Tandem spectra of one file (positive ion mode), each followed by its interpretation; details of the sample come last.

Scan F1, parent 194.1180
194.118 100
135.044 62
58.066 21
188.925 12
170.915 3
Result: Tentatively (4-carboxyphenyl)methyl-trimethylazanium, C[N+](C)(C)Cc1ccc(C(=O)O)cc1 or a related isomer (C11H16NO2, [M]+). Class: Benzene and substituted derivatives. RT 0.0 min.
Peaks: 58.066 C3H8N+; 135.044 C8H7O2+; 194.118 precursor
Ranked candidates for C11H16NO2 [M]+: (4-carboxyphenyl)methyl-trimethylazanium, C[N+](C)(C)Cc1ccc(C(=O)O)cc1 39%; (3-carboxyphenyl)methyl-trimethylazanium, C[N+](C)(C)Cc1cccc(C(=O)O)c1 3%; other 58%

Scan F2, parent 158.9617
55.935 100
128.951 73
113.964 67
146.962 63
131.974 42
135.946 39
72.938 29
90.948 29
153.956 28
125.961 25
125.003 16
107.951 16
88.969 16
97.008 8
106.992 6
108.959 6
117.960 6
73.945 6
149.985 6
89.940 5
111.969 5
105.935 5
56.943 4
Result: Reads as inorganic or metal-containing ion. RT 0.0 min.

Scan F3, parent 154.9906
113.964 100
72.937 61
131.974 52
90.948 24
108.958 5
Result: Reads as inorganic or metal-containing ion. RT 0.1 min.

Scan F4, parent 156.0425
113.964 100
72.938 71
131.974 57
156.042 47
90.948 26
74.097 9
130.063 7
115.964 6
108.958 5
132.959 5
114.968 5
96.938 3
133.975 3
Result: Reads as inorganic or metal-containing ion. A better scan would help confirm this. RT 0.1 min.

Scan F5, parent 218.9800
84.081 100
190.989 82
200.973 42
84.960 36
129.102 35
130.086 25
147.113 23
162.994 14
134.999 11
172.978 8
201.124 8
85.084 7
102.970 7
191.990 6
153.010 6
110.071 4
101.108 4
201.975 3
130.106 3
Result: Reads as inorganic or metal-containing ion. A better scan would help confirm this. RT 0.2 min.

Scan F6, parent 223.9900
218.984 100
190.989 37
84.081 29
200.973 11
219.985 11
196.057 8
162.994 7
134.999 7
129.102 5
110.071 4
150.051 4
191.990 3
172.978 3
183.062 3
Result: Reads as metal adduct ion. RT 0.2 min.

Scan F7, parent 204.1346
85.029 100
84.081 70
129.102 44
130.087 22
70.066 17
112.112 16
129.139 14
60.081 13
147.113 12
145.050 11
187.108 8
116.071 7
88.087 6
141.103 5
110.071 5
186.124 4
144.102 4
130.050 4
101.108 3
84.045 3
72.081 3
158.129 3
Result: Tentatively GK dipeptide, NCCCCC(NC(=O)CN)C(=O)O or a related isomer (C8H17N3O3, [M+H]+). Class: Carboxylic acids and derivatives. RT 0.2 min.
Peaks: 60.081 C3H10N+; 70.066 C4H8N+; 84.081 C5H10N+; 85.029 C4H5O2+; 88.087 C3H10N3+; 110.071 C5H8N3+; 112.112 C7H14N+; 116.071 C5H10NO2+; 129.139 C7H17N2+; 130.087 C6H12NO2+; 141.103 C7H13N2O+; 147.113 C6H15N2O2+; 186.124 C8H16N3O2+; 187.108 C8H15N2O3+
Ranked candidates for C8H17N3O3 [M+H]+: GK dipeptide, NCCCCC(NC(=O)CN)C(=O)O 56%; other 44%

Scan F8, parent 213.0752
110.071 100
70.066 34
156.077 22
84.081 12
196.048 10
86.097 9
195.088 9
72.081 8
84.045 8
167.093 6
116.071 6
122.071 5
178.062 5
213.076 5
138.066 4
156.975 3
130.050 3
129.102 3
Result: Tentatively Arginine, NC(N)=NCCCC(N)C(=O)O or a related isomer (C6H14N4O2, [M+K]+). Class: Carboxylic acids and derivatives. RT 0.2 min.
Peaks: 70.066 C4H8N+; 72.081 C4H10N+; 84.045 C4H6NO+; 84.081 C5H10N+; 86.097 C5H12N+; 110.071 C5H8N3+; 116.071 C5H10NO2+; 122.071 C6H8N3+; 156.077 C6H10N3O2+; 196.048 C6H11KN3O2+; 213.076 precursor
Ranked candidates for C6H14N4O2 [M+K]+: Arginine, NC(N)=NCCCC(N)C(=O)O 34%; other 66%

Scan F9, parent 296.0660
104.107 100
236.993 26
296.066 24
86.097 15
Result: Likely Glycero-3-phosphocholine, C[N+](C)(C)CCOP(=O)([O-])OCC(O)CO (C8H20NO6P, [M+K]+). Class: Glycerophospholipids. RT 0.2 min.
Peaks: 86.097 C5H12N+; 104.107 C5H14NO+ choline; 236.993 C5H11KO6P+ (*CCOP(=O)([O-])OCC(O)CO); 296.066 precursor
Ranked candidates for C8H20NO6P [M+K]+: Glycero-3-phosphocholine, C[N+](C)(C)CCOP(=O)([O-])OCC(O)CO 87%; other 13%

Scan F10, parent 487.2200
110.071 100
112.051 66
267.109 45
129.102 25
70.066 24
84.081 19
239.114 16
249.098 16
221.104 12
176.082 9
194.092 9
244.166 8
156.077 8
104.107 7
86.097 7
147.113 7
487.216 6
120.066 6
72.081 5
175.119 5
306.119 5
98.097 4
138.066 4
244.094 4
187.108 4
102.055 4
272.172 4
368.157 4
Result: Best ion formula, uncertain: C24H31N4O7+. This spectrum alone may not be enough to confirm it. RT 0.3 min.
Peaks: 70.066 C4H8N+; 72.081 C4H10N+; 84.081 C5H10N+; 86.097 C5H12N+; 98.097 C6H12N+; 102.055 C4H8NO2+; 104.107 C5H14NO+; 110.071 C5H8N3+; 112.051 C4H6N3O+; 120.066 C4H10NO3+; 138.066 C6H8N3O+; 147.113 C6H15N2O2+; 156.077 C6H10N3O2+; 175.119 C6H15N4O2+; 176.082 C9H10N3O+; 187.108 C8H15N2O3+; 194.092 C9H12N3O2+; 221.104 C10H13N4O2+; 239.114 C10H15N4O3+; 244.094 C9H14N3O5+; 244.166 C11H22N3O3+; 267.109 C11H15N4O4+; 487.216 precursor

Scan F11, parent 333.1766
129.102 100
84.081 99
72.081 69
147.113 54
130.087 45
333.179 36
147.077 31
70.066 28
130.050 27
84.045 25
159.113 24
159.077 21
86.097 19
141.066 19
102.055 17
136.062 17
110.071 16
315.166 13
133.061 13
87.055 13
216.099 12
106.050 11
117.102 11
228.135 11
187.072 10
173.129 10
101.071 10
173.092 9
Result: Best ion formula, uncertain: C13H25N4O6+. RT 0.3 min.
Peaks: 70.066 C4H8N+; 72.081 C4H10N+; 84.045 C4H6NO+; 84.081 C5H10N+; 86.097 C5H12N+; 87.055 C3H7N2O+; 101.071 C4H9N2O+; 102.055 C4H8NO2+; 106.050 C3H8NO3+; 110.071 C5H8N3+; 117.102 C5H13N2O+; 130.050 C5H8NO3+; 130.087 C6H12NO2+; 133.061 C4H9N2O3+; 141.066 C6H9N2O2+; 147.077 C5H11N2O3+; 147.113 C6H15N2O2+; 159.077 C6H11N2O3+; 159.113 C7H15N2O2+; 173.092 C7H13N2O3+; 173.129 C8H17N2O2+; 187.072 C7H11N2O4+; 216.099 C8H14N3O4+; 228.135 C10H18N3O3+; 315.166 C13H23N4O5+; 333.179 precursor

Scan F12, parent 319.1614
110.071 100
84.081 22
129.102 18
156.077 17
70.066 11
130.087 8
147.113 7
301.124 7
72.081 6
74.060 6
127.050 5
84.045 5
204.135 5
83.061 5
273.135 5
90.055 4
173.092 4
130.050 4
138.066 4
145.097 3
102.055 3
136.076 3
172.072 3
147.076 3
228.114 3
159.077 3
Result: Best ion formula, uncertain: C12H23N4O6+. RT 0.3 min.
Peaks: 70.066 C4H8N+; 72.081 C4H10N+; 74.060 C3H8NO+; 83.061 C4H7N2+; 84.045 C4H6NO+; 84.081 C5H10N+; 110.071 C5H8N3+; 127.050 C5H7N2O2+; 130.087 C6H12NO2+; 147.113 C6H15N2O2+; 156.077 C6H10N3O2+; 204.135 C8H18N3O3+
Ranked candidates for C12H22N4O6 [M+H]+: aspartylglycyllysine, NCCCCC(NC(=O)CNC(=O)C(N)CC(=O)O)C(=O)O 47%; other 53%

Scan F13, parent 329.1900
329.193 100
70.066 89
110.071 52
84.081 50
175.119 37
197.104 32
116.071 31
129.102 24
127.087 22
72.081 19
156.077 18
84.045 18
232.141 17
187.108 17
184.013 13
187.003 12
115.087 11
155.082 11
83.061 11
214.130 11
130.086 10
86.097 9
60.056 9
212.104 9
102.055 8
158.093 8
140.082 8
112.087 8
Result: By mass alone: 155.082 C7H11N2O2+, 130.086 C6H12NO2+, 127.087 C6H11N2O+, 116.071 C5H10NO2+, 115.087 C5H11N2O+, 112.087 C5H10N3+, 110.071 C5H8N3+, 102.055 C4H8NO2+, 86.097 C5H12N+, 84.081 C5H10N+, 84.045 C4H6NO+, 83.061 C4H7N2+, 72.081 C4H10N+, 70.066 C4H8N+. No formula scored well. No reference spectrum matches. RT 0.3 min.

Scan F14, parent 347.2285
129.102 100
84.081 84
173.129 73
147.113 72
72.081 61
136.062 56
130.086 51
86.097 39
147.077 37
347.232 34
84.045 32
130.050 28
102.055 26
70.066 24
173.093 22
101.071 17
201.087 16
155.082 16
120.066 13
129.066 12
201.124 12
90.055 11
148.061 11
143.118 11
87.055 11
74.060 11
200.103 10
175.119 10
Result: Tentatively serylisoleucyllysine, CCC(C)C(NC(=O)C(N)CO)C(=O)NC(CCCCN)C(=O)O or a related isomer (C15H30N4O5, [M+H]+). Class: Polypeptides. RT 0.3 min.
Peaks: 70.066 C4H8N+; 72.081 C4H10N+; 74.060 C3H8NO+; 84.045 C4H6NO+; 84.081 C5H10N+; 86.097 C5H12N+; 87.055 C3H7N2O+; 90.055 C3H8NO2+; 101.071 C4H9N2O+; 102.055 C4H8NO2+; 120.066 C4H10NO3+; 129.066 C5H9N2O2+; 130.050 C5H8NO3+; 130.086 C6H12NO2+; 143.118 C7H15N2O+; 147.077 C5H11N2O3+; 147.113 C6H15N2O2+; 148.061 C5H10NO4+; 155.082 C7H11N2O2+; 173.093 C7H13N2O3+; 173.129 C8H17N2O2+; 175.119 C6H15N4O2+; 200.103 C8H14N3O3+; 201.087 C8H13N2O4+; 201.124 C9H17N2O3+; 347.232 precursor
Ranked candidates for C15H30N4O5 [M+H]+: isoleucylseryllysine, CCC(C)C(N)C(=O)NC(CO)C(=O)NC(CCCCN)C(=O)O 13%; Leu-Ser-Lys, CC(C)CC(N)C(=O)NC(CO)C(=O)NC(CCCCN)C(=O)O 9%; serylisoleucyllysine, CCC(C)C(NC(=O)C(N)CO)C(=O)NC(CCCCN)C(=O)O 6%; serylleucyllysine, CC(C)CC(NC(=O)C(N)CO)C(=O)NC(CCCCN)C(=O)O 5%; other 67%

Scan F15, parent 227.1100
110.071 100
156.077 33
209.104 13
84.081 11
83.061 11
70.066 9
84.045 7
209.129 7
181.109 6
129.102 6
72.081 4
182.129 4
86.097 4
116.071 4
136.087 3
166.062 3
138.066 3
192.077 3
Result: By mass alone: 84.045 C4H6NO+, 83.061 C4H7N2+, 70.066 C4H8N+. No formula scored well. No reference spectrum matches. RT 0.3 min.

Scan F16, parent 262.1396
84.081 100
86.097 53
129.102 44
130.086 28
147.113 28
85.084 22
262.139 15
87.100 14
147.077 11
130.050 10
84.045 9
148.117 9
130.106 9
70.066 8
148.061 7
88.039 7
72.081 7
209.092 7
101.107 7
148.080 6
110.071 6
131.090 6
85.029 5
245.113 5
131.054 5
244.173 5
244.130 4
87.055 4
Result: Tentatively Alpha-Aspartyl-lysine, NCCCCC(NC(=O)C(N)CC(=O)O)C(=O)O or a related isomer (C10H19N3O5, [M+H]+). Class: Carboxylic acids and derivatives. RT 0.3 min.
Peaks: 70.066 C4H8N+; 72.081 C4H10N+; 84.045 C4H6NO+; 84.081 C5H10N+; 85.029 C4H5O2+; 86.097 C5H12N+; 87.055 C3H7N2O+; 88.039 C3H6NO2+; 101.107 C5H13N2+; 110.071 C5H8N3+; 130.050 C5H8NO3+; 130.086 C6H12NO2+; 147.077 C5H11N2O3+; 147.113 C6H15N2O2+; 148.061 C5H10NO4+; 209.092 C10H13N2O3+; 244.130 C10H18N3O4+; 245.113 C10H17N2O5+; 262.139 precursor
Ranked candidates for C10H19N3O5 [M+H]+: Alpha-Aspartyl-lysine, NCCCCC(NC(=O)C(N)CC(=O)O)C(=O)O 37%; H-Lys-Asp-OH, NCCCCC(N)C(=O)NC(CC(=O)O)C(=O)O 5%; other 58%

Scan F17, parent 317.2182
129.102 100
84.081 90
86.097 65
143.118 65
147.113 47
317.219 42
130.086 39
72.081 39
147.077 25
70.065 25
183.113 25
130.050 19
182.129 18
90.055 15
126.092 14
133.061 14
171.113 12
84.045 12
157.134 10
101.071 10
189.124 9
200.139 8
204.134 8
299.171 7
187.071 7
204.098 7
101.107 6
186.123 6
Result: Tentatively isoleucylglycyllysine, CCC(C)C(N)C(=O)NCC(=O)NC(CCCCN)C(=O)O or a related isomer (C14H28N4O4, [M+H]+). Class: Polypeptides. RT 0.3 min.
Peaks: 70.065 C4H8N+; 72.081 C4H10N+; 84.045 C4H6NO+; 84.081 C5H10N+; 86.097 C5H12N+; 90.055 C3H8NO2+; 101.071 C4H9N2O+; 101.107 C5H13N2+; 126.092 C7H12NO+; 130.050 C5H8NO3+; 130.086 C6H12NO2+; 133.061 C4H9N2O3+; 143.118 C7H15N2O+; 147.077 C5H11N2O3+; 147.113 C6H15N2O2+; 157.134 C8H17N2O+; 171.113 C8H15N2O2+; 182.129 C9H16N3O+; 183.113 C9H15N2O2+; 186.123 C8H16N3O2+; 187.071 C7H11N2O4+; 189.124 C8H17N2O3+; 200.139 C9H18N3O2+; 204.098 C7H14N3O4+; 204.134 C8H18N3O3+; 317.219 precursor
Ranked candidates for C14H28N4O4 [M+H]+: leucylglycyllysine, CC(C)CC(N)C(=O)NCC(=O)NC(CCCCN)C(=O)O 15%; isoleucylglycyllysine, CCC(C)C(N)C(=O)NCC(=O)NC(CCCCN)C(=O)O 6%; other 79%

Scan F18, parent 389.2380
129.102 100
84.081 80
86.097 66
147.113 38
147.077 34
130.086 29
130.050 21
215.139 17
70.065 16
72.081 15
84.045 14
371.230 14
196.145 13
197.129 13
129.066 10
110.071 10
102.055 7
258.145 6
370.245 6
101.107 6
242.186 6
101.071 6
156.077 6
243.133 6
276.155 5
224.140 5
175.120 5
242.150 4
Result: Tentatively glutamylleucyllysine, CC(C)CC(NC(=O)C(N)CCC(=O)O)C(=O)NC(CCCCN)C(=O)O or a related isomer (C17H32N4O6, [M+H]+). Class: Polypeptides. RT 0.3 min.
Peaks: 70.065 C4H8N+; 72.081 C4H10N+; 84.045 C4H6NO+; 84.081 C5H10N+; 86.097 C5H12N+; 101.071 C4H9N2O+; 101.107 C5H13N2+; 102.055 C4H8NO2+; 110.071 C5H8N3+; 129.066 C5H9N2O2+; 130.050 C5H8NO3+; 130.086 C6H12NO2+; 147.077 C5H11N2O3+; 147.113 C6H15N2O2+; 156.077 C6H10N3O2+; 175.120 C6H15N4O2+; 196.145 C10H18N3O+; 197.129 C10H17N2O2+; 215.139 C10H19N2O3+; 224.140 C11H18N3O2+; 242.150 C11H20N3O3+; 242.186 C12H24N3O2+; 243.133 C11H19N2O4+; 258.145 C11H20N3O4+; 276.155 C11H22N3O5+; 371.230 C17H31N4O5+
Ranked candidates for C17H32N4O6 [M+H]+: glutamylleucyllysine, CC(C)CC(NC(=O)C(N)CCC(=O)O)C(=O)NC(CCCCN)C(=O)O 21%; leucylglutamyllysine, CC(C)CC(N)C(=O)NC(CCC(=O)O)C(=O)NC(CCCCN)C(=O)O 9%; glutamylisoleucyllysine, CCC(C)C(NC(=O)C(N)CCC(=O)O)C(=O)NC(CCCCN)C(=O)O 6%; IEK, CCC(C)C(N)C(=O)NC(CCC(=O)O)C(=O)NC(CCCCN)C(=O)O 4%; other 60%

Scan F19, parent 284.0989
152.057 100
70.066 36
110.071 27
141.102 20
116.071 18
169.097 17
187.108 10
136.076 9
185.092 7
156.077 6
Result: [M+H]+ of C10H13N5O5; best candidate, uncertain: Guanosine, Nc1nc2c(ncn2C2OC(CO)C(O)C2O)c(=O)[nH]1. Class: Purine nucleosides. RT 0.3 min.
Peaks: 70.066 C4H8N+; 110.071 C5H8N3+; 116.071 C5H10NO2+; 136.076 C8H10NO+; 141.102 C7H13N2O+; 152.057 C5H6N5O+; 156.077 C6H10N3O2+; 169.097 C8H13N2O2+; 185.092 C8H13N2O3+
Ranked candidates for C10H13N5O5 [M+H]+: Guanosine, Nc1nc2c(ncn2C2OC(CO)C(O)C2O)c(=O)[nH]1 65%; other 35%

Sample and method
Species: Mus musculus
Mass spectrometer: Q Exactive
Run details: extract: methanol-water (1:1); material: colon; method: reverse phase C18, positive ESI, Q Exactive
Dataset: ABX 3D Mouse Plates 1-16
